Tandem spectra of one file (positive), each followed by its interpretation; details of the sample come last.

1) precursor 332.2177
86.0966|100 "C5H12N+"
72.0811|22 "C4H10N+"
185.1651|21 "C10H21N2O+ loss of C5H9NO4"
199.1806|20 "C11H23N2O+ loss of C4H7NO4"
120.0810|13 "C8H10N+"
84.0809|12 "C5H10N+"
129.1025|10 "C6H13N2O+"
70.0656|8 "C4H8N+"
132.1022|6 "C6H14NO2+"
213.1599|6 "C11H21N2O2+ loss of C4H9NO3"
84.0446|6 "C4H6NO+"
130.0867|5 "C6H12NO2+"
200.1037|5 "C8H14N3O3+ loss of C7H16O2"
215.1393|5 "C10H19N2O3+ loss of C5H11NO2"
89.0711|5 "C3H9N2O+"
147.1130|4 "C6H15N2O2+ loss of C9H15NO3"
227.1761|4 "C12H23N2O2+ loss of C3H7NO3"
154.0976|4 "C7H12N3O+ loss of C8H18O4"
87.0998|4
183.0767|3
110.0715|3
201.1238|3
Assignment: C15H30N3O5+; most likely C15H29N3O5 as [M+H]+. No structure assigned. Likely class: Polypeptides. It comes off at 44 s.
Structure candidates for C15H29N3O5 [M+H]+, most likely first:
Ile-Ile-Ser, CCC(C)C(N)C(=O)NC(C(=O)NC(CO)C(=O)O)C(C)CC 0.09
Ile-Leu-Ser, CCC(C)C(N)C(=O)NC(CC(C)C)C(=O)NC(CO)C(=O)O 0.08
Leu-Ile-Ser, CCC(C)C(NC(=O)C(N)CC(C)C)C(=O)NC(CO)C(=O)O 0.07
Leu-Leu-Ser, CC(C)CC(N)C(=O)NC(CC(C)C)C(=O)NC(CO)C(=O)O 0.05
none of these 0.71

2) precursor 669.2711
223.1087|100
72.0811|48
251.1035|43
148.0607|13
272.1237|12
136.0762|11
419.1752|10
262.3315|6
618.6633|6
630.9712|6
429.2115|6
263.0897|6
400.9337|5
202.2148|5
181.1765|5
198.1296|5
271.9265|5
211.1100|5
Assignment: Small ions: 148.0607 C5H10NO4+, 136.0762 C8H10NO+, 72.0811 C4H10N+. No formula scored well. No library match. It comes off at 67 s.

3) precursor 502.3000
86.0967|100 "C5H12N+"
70.0655|56 "C4H8N+"
502.3002|53 "precursor"
129.1026|39 "C6H13N2O+"
84.0810|16 "C5H10N+"
84.0447|16 "C4H6NO+"
74.0603|15 "C3H8NO+"
175.1187|13 "C6H15N4O2+"
72.0811|13 "C4H10N+"
318.1662|12 "C13H24N3O6+ loss of C8H16N4O"
101.0713|12 "C4H9N2O+"
185.0930|11 "C8H13N2O3+"
143.1186|11 "C7H15N2O+"
130.0506|10 "C5H8NO3+"
147.0772|10 "C5H11N2O3+"
136.0753|10 "C8H10NO+"
187.1455|8
199.1811|8 "C11H23N2O+"
273.7051|7
Assignment: Best ion formula, uncertain: C21H40N7O7+. This scan alone may not settle the call. It comes off at 88 s.

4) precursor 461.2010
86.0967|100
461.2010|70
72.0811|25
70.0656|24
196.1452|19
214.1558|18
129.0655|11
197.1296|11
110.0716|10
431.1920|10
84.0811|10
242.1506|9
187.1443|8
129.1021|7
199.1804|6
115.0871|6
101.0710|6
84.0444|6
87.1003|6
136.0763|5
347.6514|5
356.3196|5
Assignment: Mass differences fit CH2O to 431.1920. Small ions: 136.0763 C8H10NO+, 129.0655 C5H9N2O2+, 115.0871 C5H11N2O+, 110.0716 C5H8N3+, 101.0710 C4H9N2O+, 86.0967 C5H12N+, 84.0811 C5H10N+, 84.0444 C4H6NO+, 72.0811 C4H10N+, 70.0656 C4H8N+. Ranked ion formulas (unconfirmed): C26H29N4O2S+, score 0.21. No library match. It comes off at 104 s.

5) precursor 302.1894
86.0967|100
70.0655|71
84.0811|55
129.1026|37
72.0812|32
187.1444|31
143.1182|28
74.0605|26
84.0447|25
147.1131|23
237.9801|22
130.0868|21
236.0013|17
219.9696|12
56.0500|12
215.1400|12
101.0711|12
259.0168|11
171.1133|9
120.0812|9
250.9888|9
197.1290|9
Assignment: Small ions: 171.1133 C8H15N2O2+, 147.1131 C6H15N2O2+, 143.1182 C7H15N2O+, 130.0868 C6H12NO2+, 129.1026 C6H13N2O+, 120.0812 C8H10N+, 101.0711 C4H9N2O+, 86.0967 C5H12N+, 84.0811 C5H10N+, 84.0447 C4H6NO+, 74.0605 C3H8NO+, 72.0812 C4H10N+, 70.0655 C4H8N+, 56.0500 C3H6N+. Ranked ion formulas (unconfirmed): C14H28N3O2S+, score 0.17. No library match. It comes off at 118 s.

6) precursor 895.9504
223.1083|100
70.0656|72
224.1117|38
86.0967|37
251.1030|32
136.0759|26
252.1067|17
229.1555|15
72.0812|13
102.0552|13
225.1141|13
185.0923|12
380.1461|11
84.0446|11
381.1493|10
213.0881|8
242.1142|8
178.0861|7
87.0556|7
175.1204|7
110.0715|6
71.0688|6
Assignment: Small ions: 136.0759 C8H10NO+, 110.0715 C5H8N3+, 102.0552 C4H8NO2+, 87.0556 C3H7N2O+, 86.0967 C5H12N+, 84.0446 C4H6NO+, 72.0812 C4H10N+, 70.0656 C4H8N+. No formula scored well. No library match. It comes off at 196 s.

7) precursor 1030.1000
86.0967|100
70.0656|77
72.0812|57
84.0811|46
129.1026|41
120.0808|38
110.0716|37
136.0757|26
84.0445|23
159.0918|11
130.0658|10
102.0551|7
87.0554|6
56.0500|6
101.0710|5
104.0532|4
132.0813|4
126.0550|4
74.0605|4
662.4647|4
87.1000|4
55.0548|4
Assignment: Small ions: 159.0918 C10H11N2+, 136.0757 C8H10NO+, 130.0658 C9H8N+, 129.1026 C6H13N2O+, 120.0808 C8H10N+, 110.0716 C5H8N3+, 102.0551 C4H8NO2+, 101.0710 C4H9N2O+, 87.0554 C3H7N2O+, 86.0967 C5H12N+, 84.0811 C5H10N+, 84.0445 C4H6NO+, 72.0812 C4H10N+, 70.0656 C4H8N+, 56.0500 C3H6N+. No formula scored well. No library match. It comes off at 275 s.

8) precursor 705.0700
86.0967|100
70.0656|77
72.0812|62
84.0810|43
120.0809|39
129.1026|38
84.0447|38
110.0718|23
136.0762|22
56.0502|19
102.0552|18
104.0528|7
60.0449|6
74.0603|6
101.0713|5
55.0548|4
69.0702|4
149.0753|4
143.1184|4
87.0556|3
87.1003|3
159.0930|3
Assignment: Small ions: 136.0762 C8H10NO+, 129.1026 C6H13N2O+, 120.0809 C8H10N+, 102.0552 C4H8NO2+, 86.0967 C5H12N+, 84.0810 C5H10N+, 84.0447 C4H6NO+, 74.0603 C3H8NO+, 72.0812 C4H10N+, 70.0656 C4H8N+, 60.0449 C2H6NO+, 56.0502 C3H6N+. No formula scored well. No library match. It comes off at 293 s.

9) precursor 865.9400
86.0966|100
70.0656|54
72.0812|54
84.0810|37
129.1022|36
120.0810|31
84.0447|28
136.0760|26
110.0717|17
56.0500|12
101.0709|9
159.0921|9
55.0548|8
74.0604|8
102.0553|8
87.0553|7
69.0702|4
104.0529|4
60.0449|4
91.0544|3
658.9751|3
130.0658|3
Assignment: Small ions: 159.0921 C10H11N2+, 136.0760 C8H10NO+, 129.1022 C6H13N2O+, 120.0810 C8H10N+, 110.0717 C5H8N3+, 102.0553 C4H8NO2+, 101.0709 C4H9N2O+, 87.0553 C3H7N2O+, 86.0966 C5H12N+, 84.0810 C5H10N+, 84.0447 C4H6NO+, 74.0604 C3H8NO+, 72.0812 C4H10N+, 70.0656 C4H8N+, 56.0500 C3H6N+, 55.0548 C4H7+. No formula scored well. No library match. It comes off at 295 s.

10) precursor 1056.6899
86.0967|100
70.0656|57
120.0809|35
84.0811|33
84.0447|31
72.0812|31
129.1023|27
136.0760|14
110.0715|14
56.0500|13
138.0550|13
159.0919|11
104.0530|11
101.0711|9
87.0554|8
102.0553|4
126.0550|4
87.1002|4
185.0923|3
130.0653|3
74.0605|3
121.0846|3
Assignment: Small ions: 159.0919 C10H11N2+, 138.0550 C7H8NO2+, 136.0760 C8H10NO+, 129.1023 C6H13N2O+, 120.0809 C8H10N+, 110.0715 C5H8N3+, 101.0711 C4H9N2O+, 87.0554 C3H7N2O+, 86.0967 C5H12N+, 84.0811 C5H10N+, 84.0447 C4H6NO+, 72.0812 C4H10N+, 70.0656 C4H8N+, 56.0500 C3H6N+. No formula scored well. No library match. It comes off at 297 s.

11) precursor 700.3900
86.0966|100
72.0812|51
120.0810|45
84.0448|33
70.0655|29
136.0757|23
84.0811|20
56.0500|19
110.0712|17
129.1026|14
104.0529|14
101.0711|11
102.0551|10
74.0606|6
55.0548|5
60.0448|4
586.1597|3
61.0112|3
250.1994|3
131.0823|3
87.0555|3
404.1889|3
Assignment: Small ions: 136.0757 C8H10NO+, 129.1026 C6H13N2O+, 120.0810 C8H10N+, 110.0712 C5H8N3+, 102.0551 C4H8NO2+, 101.0711 C4H9N2O+, 86.0966 C5H12N+, 84.0811 C5H10N+, 84.0448 C4H6NO+, 74.0606 C3H8NO+, 72.0812 C4H10N+, 70.0655 C4H8N+, 56.0500 C3H6N+. No formula scored well. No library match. It comes off at 312 s.

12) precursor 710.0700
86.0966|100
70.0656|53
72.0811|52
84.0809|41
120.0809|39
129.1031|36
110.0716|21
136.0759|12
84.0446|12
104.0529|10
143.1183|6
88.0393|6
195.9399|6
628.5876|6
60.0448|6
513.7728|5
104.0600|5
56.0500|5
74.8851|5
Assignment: Small ions: 143.1183 C7H15N2O+, 136.0759 C8H10NO+, 129.1031 C6H13N2O+, 120.0809 C8H10N+, 110.0716 C5H8N3+, 88.0393 C3H6NO2+, 86.0966 C5H12N+, 84.0809 C5H10N+, 84.0446 C4H6NO+, 72.0811 C4H10N+, 70.0656 C4H8N+, 60.0448 C2H6NO+. No formula scored well. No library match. It comes off at 315 s.

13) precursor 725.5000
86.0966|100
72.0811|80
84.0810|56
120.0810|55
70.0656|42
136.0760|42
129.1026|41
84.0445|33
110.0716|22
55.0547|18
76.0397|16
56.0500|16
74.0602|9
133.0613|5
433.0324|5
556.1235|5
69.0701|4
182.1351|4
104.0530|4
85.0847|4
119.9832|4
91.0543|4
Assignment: Small ions: 136.0760 C8H10NO+, 129.1026 C6H13N2O+, 120.0810 C8H10N+, 110.0716 C5H8N3+, 86.0966 C5H12N+, 84.0810 C5H10N+, 84.0445 C4H6NO+, 76.0397 C2H6NO2+, 74.0602 C3H8NO+, 72.0811 C4H10N+, 70.0656 C4H8N+, 56.0500 C3H6N+, 55.0547 C4H7+. No formula scored well. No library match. It comes off at 319 s.

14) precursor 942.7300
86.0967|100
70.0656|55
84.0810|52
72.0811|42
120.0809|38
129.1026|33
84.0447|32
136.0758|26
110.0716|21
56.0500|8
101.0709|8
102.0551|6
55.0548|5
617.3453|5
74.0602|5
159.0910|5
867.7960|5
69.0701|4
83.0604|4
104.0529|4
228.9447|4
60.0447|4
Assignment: Small ions: 136.0758 C8H10NO+, 129.1026 C6H13N2O+, 120.0809 C8H10N+, 110.0716 C5H8N3+, 102.0551 C4H8NO2+, 101.0709 C4H9N2O+, 86.0967 C5H12N+, 84.0810 C5H10N+, 84.0447 C4H6NO+, 72.0811 C4H10N+, 70.0656 C4H8N+, 56.0500 C3H6N+, 55.0548 C4H7+. No formula scored well. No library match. It comes off at 326 s.

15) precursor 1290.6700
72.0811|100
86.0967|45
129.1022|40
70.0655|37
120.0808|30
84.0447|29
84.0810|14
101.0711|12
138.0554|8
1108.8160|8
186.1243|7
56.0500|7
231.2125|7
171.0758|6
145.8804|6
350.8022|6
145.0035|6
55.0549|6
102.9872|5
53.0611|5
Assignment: Small ions: 138.0554 C7H8NO2+, 129.1022 C6H13N2O+, 120.0808 C8H10N+, 101.0711 C4H9N2O+, 86.0967 C5H12N+, 84.0810 C5H10N+, 84.0447 C4H6NO+, 72.0811 C4H10N+, 70.0655 C4H8N+, 56.0500 C3H6N+, 55.0549 C4H7+. No formula scored well. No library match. It comes off at 338 s.

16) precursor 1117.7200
104.1071|100 "C5H14NO+"
86.0967|14 "C5H12N+"
146.9818|13 "C2H5NaO4P+"
511.2825|11
570.3543|4
184.0733|4
105.1106|3
767.9277|3
70.0656|2
365.3063|2
129.1024|2
146.8838|2
Assignment: Likely the lipid LPC 20:2 (C28H54NO7P, [2M+Na]+). Another ion of the same compound would help confirm this. It comes off at 393 s.

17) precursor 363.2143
363.2148|100 "precursor"
123.0443|16 "C7H7O2+"
163.0755|15 "C10H11O2+"
83.0856|5 "C6H11+"
149.0598|4 "C9H9O2+"
65.0099|4
81.8979|3
Assignment: Best ion formula, uncertain: C19H32NaO5+. Another ion of the same compound would help confirm this. It comes off at 407 s.

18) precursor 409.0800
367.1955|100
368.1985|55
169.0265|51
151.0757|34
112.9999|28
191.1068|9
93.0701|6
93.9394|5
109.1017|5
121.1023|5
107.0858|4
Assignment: Small ions: 109.1017 C8H13+, 93.0701 C7H9+. No formula scored well. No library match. It comes off at 462 s.

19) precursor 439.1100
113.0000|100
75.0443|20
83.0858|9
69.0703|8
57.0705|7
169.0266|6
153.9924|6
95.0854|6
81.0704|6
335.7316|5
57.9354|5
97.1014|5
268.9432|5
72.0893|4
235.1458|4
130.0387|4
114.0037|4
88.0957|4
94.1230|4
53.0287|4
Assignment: Small ions: 95.0854 C7H11+, 83.0858 C6H11+, 81.0704 C6H9+, 75.0443 C3H7O2+, 69.0703 C5H9+, 57.0705 C4H9+. No formula scored well. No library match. It comes off at 501 s.

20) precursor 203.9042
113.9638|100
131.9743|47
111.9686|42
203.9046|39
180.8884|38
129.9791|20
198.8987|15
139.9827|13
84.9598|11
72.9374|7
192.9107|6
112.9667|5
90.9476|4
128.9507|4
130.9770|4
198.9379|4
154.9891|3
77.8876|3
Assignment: Likely inorganic or metal-containing ion. It comes off at 725 s.

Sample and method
Species: Mus musculus
Acquired on: Q Exactive
Preparation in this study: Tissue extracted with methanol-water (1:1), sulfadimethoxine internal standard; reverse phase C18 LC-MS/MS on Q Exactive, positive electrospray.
Material: colon
Method: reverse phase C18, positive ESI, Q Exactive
Extract: methanol-water (1:1)
Title: ABX 3D Mouse Plates 1-16
